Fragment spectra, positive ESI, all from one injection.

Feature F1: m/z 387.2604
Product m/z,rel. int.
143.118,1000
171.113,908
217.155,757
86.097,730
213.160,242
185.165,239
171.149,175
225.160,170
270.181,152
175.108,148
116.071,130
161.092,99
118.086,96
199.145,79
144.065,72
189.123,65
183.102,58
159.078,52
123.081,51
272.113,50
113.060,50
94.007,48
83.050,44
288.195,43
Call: Likely formula C18H34N4O5 ([M+H]+, ion C18H35N4O5+). A better scan would help confirm this. Estimated probability 0.93. tR 203 s.
Assigned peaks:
  83.050 = C5H7O+
  86.097 = C5H12N+
  113.060 = C6H9O2+
  116.071 = C5H10NO2+
  118.086 = C5H12NO2+
  123.081 = C8H11O+
  143.118 = C7H15N2O+
  144.065 = C6H10NO3+
  159.078 = C6H11N2O3+
  161.092 = C6H13N2O3+
  171.113 = C8H15N2O2+
  171.149 = C9H19N2O+
  175.108 = C7H15N2O3+
  183.102 = C10H15O3+
  185.165 = C10H21N2O+
  189.123 = C8H17N2O3+
  199.145 = C10H19N2O2+
  213.160 = C11H21N2O2+
  217.155 = C10H21N2O3+
  225.160 = C12H21N2O2+
  270.181 = C13H24N3O3+

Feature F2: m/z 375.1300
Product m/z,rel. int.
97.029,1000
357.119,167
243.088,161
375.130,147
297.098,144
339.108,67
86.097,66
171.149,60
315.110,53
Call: [M+H]+ of C17H18N4O6; a weak lead is Vitamin B2 aldehyde, Cc1cc2nc3c(=O)[nH]c(=O)nc-3n(CC(O)C(O)C(O)C=O)c2cc1C or something close to it. Likely class: Pteridines and derivatives. Estimated probability 0.51. tR 228 s.
Assigned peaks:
  86.097 = C5H12N+
  97.029 = C5H5O2+
  243.088 = C12H11N4O2+
  315.110 = C15H15N4O4+ (loss of C2H4O2)
  357.119 = C17H17N4O5+ (loss of H2O)
  375.130 = C17H19N4O6+ (precursor)
Possible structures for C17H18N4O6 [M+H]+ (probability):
  Vitamin B2 aldehyde, Cc1cc2nc3c(=O)[nH]c(=O)nc-3n(CC(O)C(O)C(O)C=O)c2cc1C (0.36)
  Cc1cc2nc3c(=O)[nH]c(=O)nc-3n(CC3OC(O)C(O)C3O)c2cc1C (0.32)
  something else (0.32)

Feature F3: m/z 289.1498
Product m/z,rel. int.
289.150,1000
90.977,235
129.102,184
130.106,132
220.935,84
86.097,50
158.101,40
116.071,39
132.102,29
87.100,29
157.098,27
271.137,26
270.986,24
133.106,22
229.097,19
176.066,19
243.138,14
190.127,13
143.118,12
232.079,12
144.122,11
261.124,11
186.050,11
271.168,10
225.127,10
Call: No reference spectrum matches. No confident formula. Small ions: 157.098 C7H13N2O2+, 143.118 C7H15N2O+, 132.102 C6H14NO2+, 129.102 C6H13N2O+, 116.071 C5H10NO2+, 86.097 C5H12N+. tR 201 s.

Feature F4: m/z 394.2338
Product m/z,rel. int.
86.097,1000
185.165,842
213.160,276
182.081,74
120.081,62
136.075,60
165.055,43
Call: [M+H]+ of C20H31N3O5; a weak lead is Leu-Val-Tyr, CC(C)CC(N)C(=O)NC(C(=O)NC(Cc1ccc(O)cc1)C(=O)O)C(C)C or something close to it. Likely class: Polypeptides. Estimated probability 0.52. tR 211 s.
Assigned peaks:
  86.097 = C5H12N+
  120.081 = C8H10N+
  136.075 = C8H10NO+
  165.055 = C9H9O3+
  182.081 = C9H12NO3+
  185.165 = C10H21N2O+
  213.160 = C11H21N2O2+
Possible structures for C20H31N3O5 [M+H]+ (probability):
  Leu-Val-Tyr, CC(C)CC(N)C(=O)NC(C(=O)NC(Cc1ccc(O)cc1)C(=O)O)C(C)C (0.41)
  Ile-Val-Tyr, CCC(C)C(N)C(=O)NC(C(=O)NC(Cc1ccc(O)cc1)C(=O)O)C(C)C (0.12)
  something else (0.47)

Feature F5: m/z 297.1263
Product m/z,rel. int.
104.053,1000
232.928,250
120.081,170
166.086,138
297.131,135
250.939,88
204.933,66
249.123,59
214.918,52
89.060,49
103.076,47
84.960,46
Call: [M+H]+ of C14H20N2O3S; a weak lead is H-Met-Phe-OH, CSCCC(N)C(=O)NC(Cc1ccccc1)C(=O)O or something close to it. Likely class: Carboxylic acids and derivatives. Estimated probability 0.65. tR 226 s.
Assigned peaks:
  103.076 = C5H11O2+
  104.053 = C4H10NS+
  120.081 = C8H10N+
  166.086 = C9H12NO2+
  249.123 = C13H17N2O3+ (loss of CH4S)
  297.131 = C14H21N2O3S+ (precursor)
Possible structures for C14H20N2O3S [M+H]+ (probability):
  H-Met-Phe-OH, CSCCC(N)C(=O)NC(Cc1ccccc1)C(=O)O (0.65)
  something else (0.35)

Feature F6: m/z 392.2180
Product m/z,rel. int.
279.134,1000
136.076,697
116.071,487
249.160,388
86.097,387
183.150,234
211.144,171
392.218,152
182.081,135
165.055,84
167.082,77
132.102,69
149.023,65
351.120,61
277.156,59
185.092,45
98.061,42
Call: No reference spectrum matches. Candidate ion formulas, none certain: C20H30N3O5+ 0.59. If right, neutral C20H29N3O5, [M+H]+. Assuming C20H30N3O5+: fragments: 279.134 C14H19N2O4+, 277.156 C15H21N2O3+, 249.160 C14H21N2O2+, 211.144 C11H19N2O2+, 185.092 C8H13N2O3+, 183.150 C10H19N2O+, 182.081 C9H12NO3+, 167.082 C8H11N2O2+, 165.055 C9H9O3+, 149.023 C8H5O3+, 136.076 C8H10NO+, 132.102 C6H14NO2+, 116.071 C5H10NO2+, 98.061 C5H8NO+, 86.097 C5H12N+. tR 219 s.

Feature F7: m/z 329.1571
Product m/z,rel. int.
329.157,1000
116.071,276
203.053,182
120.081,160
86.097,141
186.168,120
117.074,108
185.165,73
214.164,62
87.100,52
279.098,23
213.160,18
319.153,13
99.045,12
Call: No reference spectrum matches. No confident formula. Small ions: 120.081 C8H10N+, 116.071 C5H10NO2+, 86.097 C5H12N+. tR 194 s.

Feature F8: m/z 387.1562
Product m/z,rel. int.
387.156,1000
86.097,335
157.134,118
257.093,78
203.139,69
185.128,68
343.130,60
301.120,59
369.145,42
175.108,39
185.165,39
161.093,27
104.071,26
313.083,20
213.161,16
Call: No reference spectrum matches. Candidate ion formulas, none certain: C20H23N2O6+ 0.26. Small ions: 161.093 C6H13N2O3+, 157.134 C8H17N2O+, 104.071 C4H10NO2+, 86.097 C5H12N+. tR 213 s.

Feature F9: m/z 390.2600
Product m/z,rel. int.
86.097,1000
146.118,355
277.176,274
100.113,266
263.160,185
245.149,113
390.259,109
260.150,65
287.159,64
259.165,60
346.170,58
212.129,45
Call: Ion formula probably C18H36N3O6+. Estimated probability 0.83. tR 233 s.
Assigned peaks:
  86.097 = C5H12N+
  100.113 = C6H14N+
  146.118 = C7H16NO2+
  212.129 = C11H18NO3+
  245.149 = C11H21N2O4+
  259.165 = C12H23N2O4+
  260.150 = C12H22NO5+
  263.160 = C11H23N2O5+
  277.176 = C12H25N2O5+
  390.259 = C18H36N3O6+ (precursor)

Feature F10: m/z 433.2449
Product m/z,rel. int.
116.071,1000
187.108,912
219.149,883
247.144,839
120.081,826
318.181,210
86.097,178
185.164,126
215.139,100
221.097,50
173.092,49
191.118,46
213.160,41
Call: Likely CC(NC(=O)C(NC(=O)C(N)Cc1ccccc1)C(C)C)C(=O)N1CCCC1C(=O)O or a close isomer (C22H32N4O5, [M+H]+). Likely class: Polypeptides. Estimated probability 0.74. tR 232 s.
Assigned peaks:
  86.097 = C5H12N+
  116.071 = C5H10NO2+
  120.081 = C8H10N+
  173.092 = C7H13N2O3+
  185.164 = C10H21N2O+
  187.108 = C8H15N2O3+
  191.118 = C11H15N2O+
  213.160 = C11H21N2O2+
  215.139 = C10H19N2O3+
  219.149 = C13H19N2O+
  221.097 = C16H13O+
  247.144 = C14H19N2O2+
  318.181 = C17H24N3O3+
Possible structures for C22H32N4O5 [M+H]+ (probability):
  CC(NC(=O)C(NC(=O)C(N)Cc1ccccc1)C(C)C)C(=O)N1CCCC1C(=O)O (0.74)
  something else (0.26)

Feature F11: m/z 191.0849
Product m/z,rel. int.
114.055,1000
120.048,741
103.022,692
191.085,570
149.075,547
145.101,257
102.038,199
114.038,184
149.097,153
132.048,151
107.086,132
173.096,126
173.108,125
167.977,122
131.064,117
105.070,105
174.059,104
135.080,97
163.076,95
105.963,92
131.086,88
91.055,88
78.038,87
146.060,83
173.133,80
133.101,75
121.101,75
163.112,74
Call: Likely formula C7H14N2O2S ([M+H]+, ion C7H15N2O2S+). Likely class: Carboxylic acids and derivatives. Estimated probability 0.86. tR 221 s.
Assigned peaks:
  78.038 = C2H8NS+
  91.055 = C7H7+
  102.038 = C4H8NS+ (loss of C3H7NO2)
  103.022 = C4H7OS+ (loss of C3H8N2O)
  114.038 = C5H8NS+ (loss of C2H7NO2)
  114.055 = C5H8NO2+ (loss of C2H7NS)
  120.048 = C4H10NOS+ (loss of C3H5NO)
  131.064 = C5H11N2S+ (loss of C2H4O2)
  132.048 = C5H10NOS+ (loss of C2H5NO)
  149.075 = C5H13N2OS+ (loss of C2H2O)
  174.059 = C7H12NO2S+ (loss of NH3)
  191.085 = C7H15N2O2S+ (precursor)
Possible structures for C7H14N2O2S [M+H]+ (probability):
  S-[2-(3-aminopropanoylamino)ethyl] ethanethioate, CC(=O)SCCNC(=O)CCN (0.38)
  CC(=O)NCCC(=O)SCCN (in silico) (0.04)
  something else (0.58)

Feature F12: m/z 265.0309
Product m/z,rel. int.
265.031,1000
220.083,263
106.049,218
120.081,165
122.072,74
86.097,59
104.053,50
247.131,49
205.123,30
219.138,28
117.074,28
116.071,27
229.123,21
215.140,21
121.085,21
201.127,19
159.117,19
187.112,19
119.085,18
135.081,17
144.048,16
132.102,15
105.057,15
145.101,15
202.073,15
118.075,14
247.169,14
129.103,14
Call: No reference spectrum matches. No confident formula. tR 190 s.

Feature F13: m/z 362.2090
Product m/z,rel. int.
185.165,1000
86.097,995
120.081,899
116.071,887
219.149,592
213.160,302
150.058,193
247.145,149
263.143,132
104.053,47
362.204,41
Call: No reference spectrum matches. No confident formula. Small ions: 120.081 C8H10N+, 116.071 C5H10NO2+, 86.097 C5H12N+. tR 222 s.

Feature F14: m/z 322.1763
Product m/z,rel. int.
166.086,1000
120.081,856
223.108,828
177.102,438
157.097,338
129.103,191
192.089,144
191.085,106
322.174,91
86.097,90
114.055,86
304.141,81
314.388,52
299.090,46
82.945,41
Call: Likely Val-Gly-Phe, CC(C)C(N)C(=O)NCC(=O)NC(Cc1ccccc1)C(=O)O or a close isomer (C16H23N3O4, [M+H]+). Likely class: Polypeptides. Estimated probability 0.73. tR 224 s.
Assigned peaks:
  86.097 = C5H12N+
  114.055 = C5H8NO2+
  120.081 = C8H10N+
  129.103 = C6H13N2O+
  157.097 = C7H13N2O2+
  166.086 = C9H12NO2+
  177.102 = C10H13N2O+
  191.085 = C15H11+
  192.089 = C10H12N2O2+•
  223.108 = C11H15N2O3+ (loss of C5H9NO)
  322.174 = C16H24N3O4+ (precursor)
Possible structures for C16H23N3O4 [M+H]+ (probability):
  Val-Gly-Phe, CC(C)C(N)C(=O)NCC(=O)NC(Cc1ccccc1)C(=O)O (0.73)
  something else (0.27)

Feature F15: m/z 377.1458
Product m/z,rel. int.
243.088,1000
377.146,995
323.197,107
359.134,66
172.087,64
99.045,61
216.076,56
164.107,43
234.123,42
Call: Likely Riboflavin, Cc1cc2nc3c(=O)[nH]c(=O)nc-3n(CC(O)C(O)C(O)CO)c2cc1C (C17H20N4O6, [M+H]+). Likely class: Pteridines and derivatives. Estimated probability 0.85. tR 225 s.
Assigned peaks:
  99.045 = C5H7O2+
  164.107 = C10H14NO+
  172.087 = C10H10N3+
  377.146 = C17H21N4O6+ (precursor)
Possible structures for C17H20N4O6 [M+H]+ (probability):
  Riboflavin, Cc1cc2nc3c(=O)[nH]c(=O)nc-3n(CC(O)C(O)C(O)CO)c2cc1C (0.85)
  something else (0.15)

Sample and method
Source given for the study: environmental samples
Mass spectrometer: Q Exactive
Preparation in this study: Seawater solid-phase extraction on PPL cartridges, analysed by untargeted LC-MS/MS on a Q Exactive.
Material: coastal sea water DOM
Extract: PPL solid-phase extraction
Study: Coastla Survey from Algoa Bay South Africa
